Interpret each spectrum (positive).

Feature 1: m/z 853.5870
57.0703(9%) C4H9+; 69.0702(10%) C5H9+; 71.0858(10%) C5H11+; 73.0287(11%) C3H5O2+; 73.0650(7%) C4H9O+; 79.0544(8%) C6H7+; 85.1013(6%) C6H13+; 87.0441(34%) C4H7O2+; 89.0597(100%) C4H9O2+; 91.0541(7%) C7H7+; 93.0700(8%) C7H9+; 105.0699(7%) C8H9+; 117.0909(6%) C6H13O2+; 119.0856(7%) C9H11+; 133.0859(51%); 177.1124(13%) C8H17O4+; 447.3473(7%) C28H47O4+; 853.5859(8%) C42H86NaO15+ precursor
ID: Likely CC(O)COC(C)COC(C)COC(C)COC(C)COC(C)COC(C)COC(C)COC(C)COC(C)COC(C)COC(C)COC(C)COC(C)CO (C42H86O15, [M+Na]+). Likely class: Organooxygen compounds. This ion alone may not settle the call. Observed at 6.3 min.

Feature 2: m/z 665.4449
57.0703(4%) C4H9+; 67.0546(1%) C5H7+; 71.0858(5%) C5H11+; 73.0286(3%) C3H5O2+; 73.0651(2%) C4H9O+; 80.0547(2%); 85.1013(3%) C6H13+; 87.0442(5%) C4H7O2+; 89.0597(26%) C4H9O2+; 102.0677(2%); 117.0909(2%) C6H13O2+; 133.0859(13%); 177.1122(4%) C8H17O4+; 199.1252(1%); 221.1384(1%) C10H21O5+; 227.1794(3%) C17H23+; 625.3848(1%); 665.4451(100%) C32H66NaO12+ precursor
ID: Tentatively CCCCCCCCCCOCCOCCOCCOCCOCCOCCOCCOCCOCCOCCOCCO or a related isomer (C32H66O12, [M+Na]+). This ion alone may not settle the call. Observed at 6.2 min.

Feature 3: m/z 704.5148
57.0703(19%) C4H9+; 71.0858(21%) C5H11+; 73.0650(9%) C4H9O+; 83.0856(3%); 85.1013(23%) C6H13+; 87.0441(11%) C4H7O2+; 89.0597(100%) C4H9O2+; 99.1168(3%); 117.0910(9%) C6H13O2+; 131.0703(3%); 133.0859(46%); 141.1638(2%); 177.1121(13%) C8H17O4+; 185.1901(3%); 221.1383(2%); 229.2162(5%) C14H29O2+; 273.2423(2%); 447.3471(2%)
ID: Tentatively CCCCCCCCCCOCCOCCOCCOCCOCCOCCOCCOCCOCCOCCOCCOCCO or a related isomer (C34H70O13, [M+NH4]+). Observed at 6.2 min.
Ranked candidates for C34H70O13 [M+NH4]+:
- 58% CCCCCCCCCCOCCOCCOCCOCCOCCOCCOCCOCCOCCOCCOCCOCCO
- 42% something else

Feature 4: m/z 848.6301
57.0340(7%) C3H5O+; 57.0704(1%); 59.0496(100%) C3H7O+; 60.0529(1%); 71.0859(2%); 81.0701(1%); 87.0441(4%) C4H7O2+; 89.0597(8%) C4H9O2+; 97.0648(1%); 99.0804(2%); 101.0960(2%); 115.0753(5%) C6H11O2+; 117.0910(34%) C6H13O2+; 133.0859(4%); 175.1329(11%) C9H19O3+; 177.1123(1%); 233.1742(3%); 447.3470(4%)
ID: Likely CC(O)COC(C)COC(C)COC(C)COC(C)COC(C)COC(C)COC(C)COC(C)COC(C)COC(C)COC(C)COC(C)COC(C)CO (C42H86O15, [M+NH4]+). Observed at 6.3 min.
Ranked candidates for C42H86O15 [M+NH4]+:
- 78% CC(O)COC(C)COC(C)COC(C)COC(C)COC(C)COC(C)COC(C)COC(C)COC(C)COC(C)COC(C)COC(C)COC(C)CO
- 22% something else

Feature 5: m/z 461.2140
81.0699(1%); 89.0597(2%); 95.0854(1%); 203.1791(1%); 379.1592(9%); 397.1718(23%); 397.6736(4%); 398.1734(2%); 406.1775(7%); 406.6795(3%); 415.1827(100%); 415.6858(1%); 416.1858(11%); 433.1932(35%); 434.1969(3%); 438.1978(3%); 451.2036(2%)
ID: No annotation. Observed at 6.2 min.

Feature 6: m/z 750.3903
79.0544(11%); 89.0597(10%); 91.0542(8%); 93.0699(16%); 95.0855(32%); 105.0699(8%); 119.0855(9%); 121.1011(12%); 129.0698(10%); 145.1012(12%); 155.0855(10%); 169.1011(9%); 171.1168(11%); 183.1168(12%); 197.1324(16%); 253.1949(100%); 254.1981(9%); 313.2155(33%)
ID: Formula candidates: C35H60NO16+, score 0.72. If right, neutral C35H56O16, [M+NH4]+. Under C35H60NO16+: main product ions: 313.2155 C21H29O2+, 253.1949 C19H25+, 197.1324 C15H17+, 183.1168 C14H15+, 171.1168 C13H15+, 169.1011 C13H13+, 155.0855 C12H11+, 145.1012 C11H13+, 129.0698 C10H9+, 121.1011 C9H13+, 119.0855 C9H11+, 105.0699 C8H9+, 95.0855 C7H11+, 93.0699 C7H9+, 91.0542 C7H7+, 89.0597 C4H9O2+, 79.0544 C6H7+. Observed at 6.2 min.

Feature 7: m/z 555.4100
57.0704(19%) C4H9+; 71.0858(24%) C5H11+; 73.0287(2%); 73.0650(7%) C4H9O+; 83.0856(3%); 85.1013(25%) C6H13+; 87.0442(9%) C4H7O2+; 89.0597(100%) C4H9O2+; 90.0631(2%); 95.0855(2%); 99.1170(2%); 107.0703(2%); 117.0910(5%) C6H13O2+; 131.0705(2%); 133.0859(42%); 141.1638(2%); 177.1122(10%) C8H17O4+; 447.3468(5%)
ID: Tentatively CCCCCCCCCCOCCOCCOCCOCCOCCOCCOCCOCCOCCO or a related isomer (C28H58O10, [M+H]+). Likely class: Organooxygen compounds. Observed at 6.2 min.
Ranked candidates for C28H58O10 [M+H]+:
- 52% CCCCCCCCCCOCCOCCOCCOCCOCCOCCOCCOCCOCCO
- 6% CC(C)CCCCCCCOCCOCCOCCOCCOCCOCCOCCOCCOCCO
- 42% something else

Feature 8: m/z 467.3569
57.0704(21%) C4H9+; 71.0858(25%) C5H11+; 73.0650(6%) C4H9O+; 83.0856(3%); 85.1013(26%) C6H13+; 87.0441(3%); 89.0597(100%) C4H9O2+; 99.1168(2%); 107.0703(2%); 117.0910(4%) C6H13O2+; 126.0550(3%); 133.0859(41%); 141.1637(2%); 177.1122(7%) C8H17O4+; 185.1899(2%); 190.0710(4%); 229.2162(2%); 447.3474(3%)
ID: Tentatively CCCCCCCCCCOCCOCCOCCOCCOCCOCCOCCO or a related isomer (C24H50O8, [M+H]+). Observed at 6.2 min.
Ranked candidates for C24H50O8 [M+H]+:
- 56% CCCCCCCCCCOCCOCCOCCOCCOCCOCCOCCO
- 44% something else

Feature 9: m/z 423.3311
57.0704(21%) C4H9+; 71.0858(23%) C5H11+; 73.0650(5%) C4H9O+; 83.0857(3%); 85.1013(24%) C6H13+; 87.0441(3%); 89.0597(100%) C4H9O2+; 90.0630(2%); 99.1168(2%); 107.0702(3%); 117.0909(2%); 133.0859(38%); 141.1635(2%); 177.1122(7%) C8H17O4+; 195.1227(1%); 229.2161(2%); 239.1490(1%); 283.1745(3%)
ID: Tentatively CCCCCCCCCCOCCOCCOCCOCCOCCOCCO or a related isomer (C22H46O7, [M+H]+). Observed at 6.2 min.
Ranked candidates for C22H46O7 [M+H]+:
- 60% CCCCCCCCCCOCCOCCOCCOCCOCCOCCO
- 40% something else

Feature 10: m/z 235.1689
57.0703(14%) C4H9+; 123.0440(2%) C7H7O2+; 179.1066(23%) C11H15O2+ loss of C4H8; 180.1099(1%); 235.1693(100%) C15H23O2+ precursor
ID: Likely 3,5-Ditert-butyl-4-hydroxybenzaldehyde, CC(C)(C)c1cc(C=O)cc(C(C)(C)C)c1O (C15H22O2, [M+H]+). Observed at 6.2 min.
Ranked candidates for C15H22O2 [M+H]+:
- 88% 3,5-Ditert-butyl-4-hydroxybenzaldehyde, CC(C)(C)c1cc(C=O)cc(C(C)(C)C)c1O
- 6% 3,5-Di-tert-butylsalicylaldehyde, CC(C)(C)c1cc(C=O)c(O)c(C(C)(C)C)c1
- 6% something else

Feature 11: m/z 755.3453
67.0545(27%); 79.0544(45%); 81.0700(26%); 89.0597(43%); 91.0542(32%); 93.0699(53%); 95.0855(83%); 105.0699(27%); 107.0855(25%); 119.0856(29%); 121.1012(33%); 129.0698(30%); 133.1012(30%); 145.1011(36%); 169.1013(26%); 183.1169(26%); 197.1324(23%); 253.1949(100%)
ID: Fragments with one fitting formula: 169.1013 C13H13+, 145.1011 C11H13+, 129.0698 C10H9+, 121.1012 C9H13+, 119.0856 C9H11+, 107.0855 C8H11+, 105.0699 C8H9+, 95.0855 C7H11+, 93.0699 C7H9+, 91.0542 C7H7+, 89.0597 C4H9O2+, 81.0700 C6H9+, 79.0544 C6H7+, 67.0545 C5H7+. Commonly read as 91.0542 (benzyl or tropylium), 89.0597 (polyethylene glycol unit), though other structures fit. Formula candidates: C37H55O16+, score 0.26. Observed at 6.3 min.

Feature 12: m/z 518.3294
81.0700(31%) C6H9+; 89.0597(73%) C4H9O2+; 93.0699(28%) C7H9+; 95.0855(38%) C7H11+; 104.1070(100%); 109.1012(34%) C8H13+; 121.1012(32%) C9H13+; 133.0860(32%); 133.1013(40%); 135.1168(31%) C10H15+; 145.1013(27%) C11H13+; 147.1168(38%) C11H15+; 161.1325(28%) C12H17+; 203.1795(29%) C15H23+; 243.2106(55%) C18H27+; 261.2211(45%) C18H29O+; 321.2421(30%) C20H33O3+; 459.2486(31%)
ID: Tentative composition C26H48NO9+. A better scan would help confirm this. Observed at 6.3 min.

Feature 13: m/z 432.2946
81.0700(28%) C6H9+; 89.0597(22%) C4H9O2+; 93.0699(20%) C7H9+; 95.0855(35%) C7H11+; 106.0499(30%); 107.0855(17%) C8H11+; 109.1012(29%) C8H13+; 121.1011(29%) C9H13+; 123.1167(22%) C9H15+; 133.1012(22%); 135.1167(31%) C10H15+; 145.0607(58%); 147.1168(27%) C11H15+; 161.1325(23%) C12H17+; 177.1637(18%) C13H21+; 217.1952(100%) C16H25+; 235.2057(27%) C16H27O+; 295.2261(30%) C18H31O3+
ID: Tentative composition C22H42NO7+. A better scan would help confirm this. Observed at 6.2 min.

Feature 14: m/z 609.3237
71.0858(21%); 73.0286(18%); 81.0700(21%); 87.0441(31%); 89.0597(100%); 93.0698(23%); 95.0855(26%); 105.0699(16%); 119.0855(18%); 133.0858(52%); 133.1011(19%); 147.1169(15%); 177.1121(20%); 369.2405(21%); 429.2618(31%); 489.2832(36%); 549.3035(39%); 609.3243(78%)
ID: Neutral losses: C2H4O2 to 549.3035, C6H12O6 to 429.2618. Fragments with one fitting formula: 147.1169 C11H15+, 119.0855 C9H11+, 105.0699 C8H9+, 95.0855 C7H11+, 93.0698 C7H9+, 89.0597 C4H9O2+, 87.0441 C4H7O2+, 81.0700 C6H9+, 73.0286 C3H5O2+, 71.0858 C5H11+. Commonly read as 89.0597 (polyethylene glycol unit), though other structures fit. Formula candidates: C32H49O11+, score 0.14. Observed at 6.2 min.

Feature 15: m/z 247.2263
55.0548(1%); 56.9653(1%); 57.0704(55%) C4H9+; 69.0703(1%); 71.0858(52%) C5H11+; 72.0892(1%); 85.1013(47%) C6H13+; 86.1046(1%); 89.0598(100%); 90.0631(2%); 95.0856(1%); 98.9753(3%); 98.9843(1%); 99.1168(2%); 107.0703(59%) C4H11O3+; 116.9858(2%); 134.9967(1%); 177.0074(1%)
ID: Tentatively 2-(2-decoxyethoxy)ethanol, CCCCCCCCCCOCCOCCO or a related isomer (C14H30O3, [M+H]+). Observed at 6.2 min.
Ranked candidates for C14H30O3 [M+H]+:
- 69% 2-(2-decoxyethoxy)ethanol, CCCCCCCCCCOCCOCCO
- 31% something else

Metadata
Organism: Homo sapiens
Instrument: Q Exactive
Study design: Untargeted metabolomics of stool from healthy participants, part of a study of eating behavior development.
Extract: ethanol-water (9:1)
Clinical group: healthy
Material: stool
Method: C18 RP-UHPLC, Q Exactive, positive mode
Dataset: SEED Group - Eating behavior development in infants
Tags: Metabolomics
